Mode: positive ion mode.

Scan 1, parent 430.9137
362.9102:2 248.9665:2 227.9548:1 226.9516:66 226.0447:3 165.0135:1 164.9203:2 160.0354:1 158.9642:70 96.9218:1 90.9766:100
Likely salt cluster ion: C6H6O12Na7+. tR 0.3 min.

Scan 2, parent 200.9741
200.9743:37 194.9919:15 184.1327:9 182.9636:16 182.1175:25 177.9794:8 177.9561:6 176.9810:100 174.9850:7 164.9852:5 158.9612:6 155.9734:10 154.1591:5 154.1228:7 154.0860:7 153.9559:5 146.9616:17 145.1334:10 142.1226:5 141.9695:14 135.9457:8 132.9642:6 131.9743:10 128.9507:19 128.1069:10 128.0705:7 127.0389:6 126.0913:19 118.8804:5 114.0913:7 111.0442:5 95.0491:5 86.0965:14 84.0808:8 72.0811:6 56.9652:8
Neutral losses: H2O to 182.9636. tR 0.2 min.

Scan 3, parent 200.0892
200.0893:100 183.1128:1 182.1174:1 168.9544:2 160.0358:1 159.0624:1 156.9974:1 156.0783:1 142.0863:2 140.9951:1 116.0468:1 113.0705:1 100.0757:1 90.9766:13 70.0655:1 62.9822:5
Tentative composition C7H15NNaO4+. This ion alone may not settle the call. tR 0.3 min.

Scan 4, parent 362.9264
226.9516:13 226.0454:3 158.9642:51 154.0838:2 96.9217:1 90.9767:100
Likely salt cluster ion: C5H5O10Na6+. tR 0.3 min.

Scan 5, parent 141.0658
141.0657:28[C6H9N2O2+ (precursor)] 124.0588:4 123.0552:100[C6H7N2O+] 122.0431:2 99.0553:1 95.0603:16[C5H7N2+] 81.0449:25[C4H5N2+] 74.0966:5
[M+H]+ of C6H8N2O2; best candidate, uncertain: imidazole propionate, O=C(O)CCc1c[nH]cn1. tR 0.3 min.
Candidates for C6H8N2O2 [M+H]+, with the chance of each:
- imidazole propionate, O=C(O)CCc1c[nH]cn1, p=53%
- 2-(1,2-dihydropyrazin-2-yl)acetic acid, O=C(O)CC1C=NC=CN1, p=5%
- none of these, p=42%

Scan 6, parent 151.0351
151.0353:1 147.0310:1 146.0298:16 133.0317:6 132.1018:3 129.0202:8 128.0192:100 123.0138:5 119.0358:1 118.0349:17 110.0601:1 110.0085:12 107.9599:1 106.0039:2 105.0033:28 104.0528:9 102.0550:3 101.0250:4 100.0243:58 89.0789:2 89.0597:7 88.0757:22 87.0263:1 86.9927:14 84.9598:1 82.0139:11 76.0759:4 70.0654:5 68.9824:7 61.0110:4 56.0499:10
Likely magnesium adduct ion: MgC5H7N2O2+. tR 0.3 min.

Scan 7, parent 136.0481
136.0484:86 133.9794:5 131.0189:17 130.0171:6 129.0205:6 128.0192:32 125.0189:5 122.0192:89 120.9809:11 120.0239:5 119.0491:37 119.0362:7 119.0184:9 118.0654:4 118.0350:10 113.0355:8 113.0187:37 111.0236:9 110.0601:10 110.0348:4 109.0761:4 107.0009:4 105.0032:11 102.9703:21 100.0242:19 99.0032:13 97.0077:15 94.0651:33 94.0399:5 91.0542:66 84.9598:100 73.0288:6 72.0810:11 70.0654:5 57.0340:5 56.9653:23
Composition C4H7N3NaO+; not identified further. This ion alone may not settle the call. tR 0.3 min.

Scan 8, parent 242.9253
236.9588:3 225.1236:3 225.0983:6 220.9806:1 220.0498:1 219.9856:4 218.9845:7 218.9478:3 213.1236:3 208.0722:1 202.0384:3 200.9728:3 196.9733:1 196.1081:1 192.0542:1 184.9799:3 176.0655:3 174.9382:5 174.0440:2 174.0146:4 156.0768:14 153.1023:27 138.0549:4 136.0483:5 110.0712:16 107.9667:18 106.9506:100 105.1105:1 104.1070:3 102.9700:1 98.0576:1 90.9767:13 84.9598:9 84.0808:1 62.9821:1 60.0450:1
Likely inorganic or metal-containing ion. This scan alone may not settle the call. tR 0.3 min.

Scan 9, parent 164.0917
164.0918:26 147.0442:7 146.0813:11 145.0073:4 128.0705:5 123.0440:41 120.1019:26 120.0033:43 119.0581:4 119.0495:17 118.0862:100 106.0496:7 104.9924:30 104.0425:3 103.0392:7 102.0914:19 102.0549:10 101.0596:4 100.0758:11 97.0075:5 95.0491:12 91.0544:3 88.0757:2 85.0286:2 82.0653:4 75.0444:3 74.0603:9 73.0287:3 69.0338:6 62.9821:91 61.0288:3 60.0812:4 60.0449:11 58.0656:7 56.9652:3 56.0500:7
Composition C6H14NO4+; not identified further. This scan alone may not settle the call. tR 0.3 min.

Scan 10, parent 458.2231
458.2237:100[C17H33N5NaO8+ (precursor)] 453.9491:2 429.4084:1 398.2033:2[C17H28N5O6+] 338.1834:2 275.7961:1 203.0522:1[C6H12NaO6+] 177.1130:2 166.0841:5[C7H13NNaO2+] 162.0509:1[C4H8N3O4+] 133.0858:7 127.1113:1[C8H15O+] 120.9871:1 97.0283:2[C5H5O2+] 89.0598:14[C4H9O2+] 87.0444:4[C4H7O2+] 74.9553:1 73.0598:1 60.0811:3[C3H10N+]
Likely formula C17H33N5O8 ([M+Na]+, ion C17H33N5NaO8+). This ion alone may not settle the call. tR 0.3 min.

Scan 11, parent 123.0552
123.0553:100[C6H7N2O+ (precursor)] 120.0259:2 119.0186:5 118.0348:20 111.0202:4 106.0285:2 105.0701:2 101.0251:4 100.0243:60 99.0553:4 99.0033:3 97.0285:2 97.0227:2 97.0075:2 96.0444:19[C5H6NO+] 95.0604:41[C5H7N2+] 95.0494:7 93.0204:5 90.0150:2 88.0232:48 84.9597:5 84.0808:3 84.0151:9 82.0138:8 81.0449:69[C4H5N2+] 80.0496:27[C5H6N+] 79.0180:97[C5H3O+] 77.0085:3 75.0099:2 70.0655:2 70.0128:13 68.0498:3 58.9981:3 58.0656:2 57.0340:2 56.9652:33
Likely formula C6H6N2O ([M+H]+, ion C6H7N2O+). tR 0.3 min.
Candidates, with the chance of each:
- 2-Acetylpyrazine, CC(=O)c1cnccn1 as [M+H]+, p=38%
- imidazole propionate, O=C(O)CCc1c[nH]cn1 as [M+H-H2O]+, p=7%
- none of these, p=55%

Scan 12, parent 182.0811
182.0800:7[C9H12NO3+ (precursor)] 177.0242:1 166.0579:2 165.0547:39[C9H9O3+] 164.1071:1 159.9692:17 159.0132:6 154.0864:2 154.0351:3 148.9772:1 147.0441:20[C9H7O2+] 141.9586:14 137.0793:5 136.0757:100[C8H10NO+ tyrosine immonium] 131.9742:33 131.0188:2 128.0193:4 124.0473:2 123.0440:41[C7H7O2+] 119.0492:25[C8H7O+] 113.9637:83 111.9684:2 111.0439:2 109.0762:1 107.0702:1 103.0390:3 100.0244:1 97.9689:1 95.0491:4 91.0542:8[C7H7+ benzyl/tropylium] 90.9477:5 87.0443:1 84.9598:1 72.9374:9 56.9652:1 56.9427:3
[M+H]+ of C9H11NO3, probably Tyrosine, NC(Cc1ccc(O)cc1)C(=O)O. Likely class: Carboxylic acids and derivatives. tR 0.3 min.
Candidates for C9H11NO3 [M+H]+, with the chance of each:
- Tyrosine, NC(Cc1ccc(O)cc1)C(=O)O, p=71%
- none of these, p=29%

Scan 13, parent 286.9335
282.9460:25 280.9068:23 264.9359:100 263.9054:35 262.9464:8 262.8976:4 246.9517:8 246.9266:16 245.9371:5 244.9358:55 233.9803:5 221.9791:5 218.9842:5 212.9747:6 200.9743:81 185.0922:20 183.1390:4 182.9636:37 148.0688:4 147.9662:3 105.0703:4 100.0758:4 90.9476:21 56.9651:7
Likely inorganic or metal-containing ion. tR 0.2 min.

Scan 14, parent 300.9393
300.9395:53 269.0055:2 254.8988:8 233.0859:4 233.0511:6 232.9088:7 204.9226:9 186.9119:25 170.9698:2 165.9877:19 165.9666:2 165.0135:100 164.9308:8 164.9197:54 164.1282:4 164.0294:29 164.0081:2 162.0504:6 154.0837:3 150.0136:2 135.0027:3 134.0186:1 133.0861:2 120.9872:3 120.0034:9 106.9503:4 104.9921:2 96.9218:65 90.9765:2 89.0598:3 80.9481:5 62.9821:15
Likely inorganic or metal-containing ion. This scan alone may not settle the call. tR 0.3 min.

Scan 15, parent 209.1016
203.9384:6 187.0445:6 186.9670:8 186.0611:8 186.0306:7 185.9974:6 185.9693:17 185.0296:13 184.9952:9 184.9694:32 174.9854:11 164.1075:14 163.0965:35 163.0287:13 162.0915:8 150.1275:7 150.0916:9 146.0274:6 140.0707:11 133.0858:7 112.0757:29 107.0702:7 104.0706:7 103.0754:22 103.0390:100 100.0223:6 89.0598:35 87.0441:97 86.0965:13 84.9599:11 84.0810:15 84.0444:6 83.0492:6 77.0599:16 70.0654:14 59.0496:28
Neutral losses: CH2O2 to 163.0965, C5H8O4 to 77.0599. Fragments with one fitting formula: 163.0965 C7H15O4+, 140.0707 C7H10NO2+, 112.0757 C6H10NO+, 107.0702 C4H11O3+, 104.0706 C4H10NO2+, 103.0754 C5H11O2+, 103.0390 C4H7O3+, 89.0598 C4H9O2+, 87.0441 C4H7O2+, 86.0965 C5H12N+, 84.0810 C5H10N+, 84.0444 C4H6NO+, 77.0599 C3H9O2+, 70.0654 C4H8N+, 59.0496 C3H7O+. tR 0.3 min.

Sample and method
Sample origin: Homo sapiens
Mass spectrometer: Q Exactive
Study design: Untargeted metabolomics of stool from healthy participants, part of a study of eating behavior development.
Material: stool
Extract: ethanol-water (9:1)
Method: C18 RP-UHPLC, Q Exactive, positive mode
Clinical group: healthy
Dataset: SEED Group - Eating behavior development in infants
Tags: Metabolomics
